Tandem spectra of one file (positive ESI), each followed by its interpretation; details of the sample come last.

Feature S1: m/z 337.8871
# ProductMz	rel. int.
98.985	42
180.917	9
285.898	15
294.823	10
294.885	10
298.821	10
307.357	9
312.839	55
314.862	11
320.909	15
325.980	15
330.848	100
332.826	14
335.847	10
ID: Reads as inorganic or metal-containing ion. (p = 0.65). Retention 678 s.

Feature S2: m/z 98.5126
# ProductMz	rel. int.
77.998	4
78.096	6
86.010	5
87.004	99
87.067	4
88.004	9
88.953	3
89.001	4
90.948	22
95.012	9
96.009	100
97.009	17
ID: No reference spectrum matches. No formula scored well. Retention 671 s.

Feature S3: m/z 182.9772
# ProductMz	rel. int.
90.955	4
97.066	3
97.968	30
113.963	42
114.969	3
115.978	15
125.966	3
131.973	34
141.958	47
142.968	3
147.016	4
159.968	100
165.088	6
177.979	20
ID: Reads as inorganic or metal-containing ion. (p = 0.80). Retention 737 s.

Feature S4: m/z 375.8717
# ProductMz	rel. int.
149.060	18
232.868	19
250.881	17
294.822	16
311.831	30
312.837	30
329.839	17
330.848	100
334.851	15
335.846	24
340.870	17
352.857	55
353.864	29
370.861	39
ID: Reads as inorganic or metal-containing ion. (p = 0.65). Retention 675 s.

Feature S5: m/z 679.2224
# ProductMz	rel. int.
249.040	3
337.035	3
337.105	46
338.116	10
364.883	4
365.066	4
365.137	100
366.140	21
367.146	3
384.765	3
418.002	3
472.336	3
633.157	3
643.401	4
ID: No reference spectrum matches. Formula candidates: C32H39O16+ (70% of fragment height). The first would be C32H38O16 as [M+H]+. Under C32H39O16+: assigned ions: 365.137 C22H21O5+, 365.066 C20H13O7+, 337.105 C20H17O5+. Retention 767 s.

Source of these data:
Acquired on: maXis
Run details: run type: blank
Dataset: Danone fermentation study
MassIVE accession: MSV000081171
